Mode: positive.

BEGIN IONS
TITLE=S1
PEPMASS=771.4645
86.0969 7 C5H12N+
155.0833 22
166.0870 9 C9H12NO2+
223.1080 5 C11H15N2O3+
279.1693 6
302.1531 5
320.1600 100 C16H22N3O4+
321.1638 22
325.2138 5 C18H25N6+
339.2254 16
340.2297 9
392.2602 8
433.2446 11
END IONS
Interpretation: Tentative composition C40H63N6O9+. Estimated probability 0.60. Retention time: 397 s.

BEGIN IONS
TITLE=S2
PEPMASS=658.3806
70.0663 4
136.0745 4
158.1127 4
176.0731 3
183.1487 4
186.1136 4 C9H16NO3+
211.1404 5 C6H19N4O4+
217.1338 12 C13H17N2O+
229.1547 100 C11H21N2O3+
230.1567 11
239.0986 5 C6H15N4O6+
245.1283 10 C14H17N2O2+
283.1662 30 C14H23N2O4+
284.1692 8
376.2281 6 C25H30NO2+
381.1339 4
430.2367 5
473.2797 5
655.2576 6
656.2141 4
END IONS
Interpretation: Likely formula C34H51N5O8 ([M+H]+, ion C34H52N5O8+). Estimated probability 0.73. Retention time: 316 s.

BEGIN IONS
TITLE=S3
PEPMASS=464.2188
118.0638 8
136.0770 8
147.0450 2
162.0527 2
182.0804 4 C9H12NO3+
187.0872 100 C11H11N2O+
188.0908 13
221.1289 2
232.1335 2
246.1506 5
255.1498 11 C16H19N2O+
256.1539 3
278.1359 2
283.1488 3
439.2189 2
464.2173 40 C26H30N3O5+ precursor
END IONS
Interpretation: Likely formula C26H29N3O5 ([M+H]+, ion C26H30N3O5+). Likely class: Carboxylic acids and derivatives. Estimated probability 0.71. Retention time: 352 s.

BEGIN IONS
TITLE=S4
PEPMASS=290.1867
136.0434 4
137.0677 4
148.0872 7 C8H10N3+
164.0798 5
176.0823 4 C9H10N3O+
177.0894 5
204.0764 24 C10H10N3O2+ (C6H14 lost)
205.0857 9
247.1312 25 C13H17N3O2+•
248.1395 100 C13H18N3O2+ (C3H6 lost)
249.1454 14
262.1918 5 C15H24N3O+ (CO lost)
290.1871 34 C16H24N3O2+ precursor
END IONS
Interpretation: Likely formula C16H23N3O2 ([M+H]+, ion C16H24N3O2+). Estimated probability 0.89. Retention time: 313 s.

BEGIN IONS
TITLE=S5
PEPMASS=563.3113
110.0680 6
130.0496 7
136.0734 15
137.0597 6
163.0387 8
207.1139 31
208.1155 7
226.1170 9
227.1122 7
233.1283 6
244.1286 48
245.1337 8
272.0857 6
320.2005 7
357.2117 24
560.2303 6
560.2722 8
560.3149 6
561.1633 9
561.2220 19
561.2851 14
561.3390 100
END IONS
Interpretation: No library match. No formula scored well. By mass alone: 130.0496 C5H8NO3+. Retention time: 276 s.

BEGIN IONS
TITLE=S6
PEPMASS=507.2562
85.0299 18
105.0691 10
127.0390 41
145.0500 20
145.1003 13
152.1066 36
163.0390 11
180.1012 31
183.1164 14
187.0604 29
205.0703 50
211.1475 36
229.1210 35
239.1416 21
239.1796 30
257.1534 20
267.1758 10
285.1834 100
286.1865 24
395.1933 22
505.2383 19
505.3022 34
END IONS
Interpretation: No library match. No formula scored well. By mass alone: 145.0500 C6H9O4+, 127.0390 C6H7O3+. Retention time: 257 s.

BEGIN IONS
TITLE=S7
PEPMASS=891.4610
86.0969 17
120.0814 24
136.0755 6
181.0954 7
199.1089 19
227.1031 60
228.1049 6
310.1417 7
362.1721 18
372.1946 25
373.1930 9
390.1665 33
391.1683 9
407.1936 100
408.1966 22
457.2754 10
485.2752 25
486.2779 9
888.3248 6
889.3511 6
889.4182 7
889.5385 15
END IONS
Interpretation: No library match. No formula scored well. By mass alone: 136.0755 C8H10NO+, 120.0814 C8H10N+, 86.0969 C5H12N+. Possible markers: 120.0814 (phenylalanine immonium), 86.0969 (leucine or isoleucine immonium). Retention time: 287 s.

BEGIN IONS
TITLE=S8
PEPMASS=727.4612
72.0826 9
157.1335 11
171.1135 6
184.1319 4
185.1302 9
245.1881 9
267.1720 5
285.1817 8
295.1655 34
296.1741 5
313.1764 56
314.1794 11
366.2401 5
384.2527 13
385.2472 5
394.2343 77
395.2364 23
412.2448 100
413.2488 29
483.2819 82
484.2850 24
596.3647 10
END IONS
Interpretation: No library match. No formula scored well. By mass alone: 171.1135 C8H15N2O2+, 157.1335 C8H17N2O+. Retention time: 364 s.

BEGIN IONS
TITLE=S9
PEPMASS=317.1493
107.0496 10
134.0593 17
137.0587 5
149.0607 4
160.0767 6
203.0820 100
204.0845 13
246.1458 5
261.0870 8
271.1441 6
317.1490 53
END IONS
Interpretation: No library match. Tentative formulas, best first: C17H21N2O4+, score 0.79. The first would be C17H20N2O4 as [M+H]+. If C17H21N2O4+: assigned ions: 271.1441 C16H19N2O2+, 261.0870 C13H13N2O4+, 203.0820 C11H11N2O2+, 160.0767 C10H10NO+, 149.0607 C9H9O2+, 134.0593 C8H8NO+, 107.0496 C7H7O+. Retention time: 310 s.

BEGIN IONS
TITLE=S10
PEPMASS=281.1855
81.0713 4
98.0960 6 C6H12N+
137.0703 6 C7H9N2O+
138.0775 8
151.0846 7
152.0931 27
153.0990 4
167.1181 100 C9H15N2O+
168.1198 7
193.1326 6
194.1427 12
195.0779 4
195.1471 3
207.1864 4
208.1562 5
209.0881 6
209.1649 91 C12H21N2O+ (C3H4O2 lost)
210.1685 13
223.1075 6 C11H15N2O3+ (C4H10 lost)
235.1796 12
266.1618 10 C14H22N2O3+•
281.1854 98 C15H25N2O3+ precursor
END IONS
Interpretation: Likely formula C15H24N2O3 ([M+H]+, ion C15H25N2O3+). Estimated probability 0.85. Retention time: 342 s.

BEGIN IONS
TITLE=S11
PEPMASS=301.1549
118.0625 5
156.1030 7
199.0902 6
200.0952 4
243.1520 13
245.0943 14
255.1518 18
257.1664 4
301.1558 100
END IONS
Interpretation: Tentative composition C17H21N2O3+. A better scan would help confirm this. Retention time: 372 s.

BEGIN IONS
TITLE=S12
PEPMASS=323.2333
84.0843 3
112.0754 3
137.0686 3
152.0959 3
194.1415 12 C11H18N2O+•
196.0824 4
209.1648 100 C12H21N2O+
210.1669 9
323.2343 47 C18H31N2O3+ precursor
END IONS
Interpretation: Tentative composition C18H31N2O3+. Estimated probability 0.64. Retention time: 413 s.

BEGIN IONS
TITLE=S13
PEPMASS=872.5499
86.0976 7
155.0791 4
186.1479 3
199.1784 3
214.1408 11 C7H16N7O+
227.1722 3
299.2377 5 C21H31O+
320.1621 37 C17H18N7+
321.1647 6
327.2291 100
328.2309 16
329.2323 4
412.3171 4
433.2484 8 C27H33N2O3+
434.2482 4 C31H32NO+
437.1866 3
440.3132 81
441.3164 20
442.3226 3
553.3935 18
554.3985 6
END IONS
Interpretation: Likely formula C45H73N7O10 ([M+H]+, ion C45H74N7O10+). Likely class: Carboxylic acids and derivatives. Estimated probability 0.80. Retention time: 379 s.

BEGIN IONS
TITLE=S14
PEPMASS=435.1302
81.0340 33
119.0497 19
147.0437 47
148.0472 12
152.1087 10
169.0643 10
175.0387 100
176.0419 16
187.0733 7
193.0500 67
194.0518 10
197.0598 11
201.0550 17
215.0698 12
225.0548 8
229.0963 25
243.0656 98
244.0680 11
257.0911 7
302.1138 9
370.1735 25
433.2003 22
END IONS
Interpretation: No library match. No formula scored well. By mass alone: 81.0340 C5H5O+. Retention time: 260 s.

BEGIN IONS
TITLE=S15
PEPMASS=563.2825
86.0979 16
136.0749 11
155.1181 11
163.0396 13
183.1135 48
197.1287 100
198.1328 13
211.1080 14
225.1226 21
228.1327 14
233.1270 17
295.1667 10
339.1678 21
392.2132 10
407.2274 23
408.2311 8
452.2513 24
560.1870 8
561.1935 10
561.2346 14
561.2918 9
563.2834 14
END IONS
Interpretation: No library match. Tentative formulas, best first: C26H39N6O8+, score 0.09. By mass alone: 155.1181 C8H15N2O+. Retention time: 266 s.

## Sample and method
Source given for the study: food metagenome
MS platform: maXis
Study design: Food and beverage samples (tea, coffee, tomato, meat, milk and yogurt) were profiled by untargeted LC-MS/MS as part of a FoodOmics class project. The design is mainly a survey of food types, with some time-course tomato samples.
Sample metadata: method: C18 reversed-phase UHPLC, maXis Impact, positive mode; material: coffee; extract: ethanol
Data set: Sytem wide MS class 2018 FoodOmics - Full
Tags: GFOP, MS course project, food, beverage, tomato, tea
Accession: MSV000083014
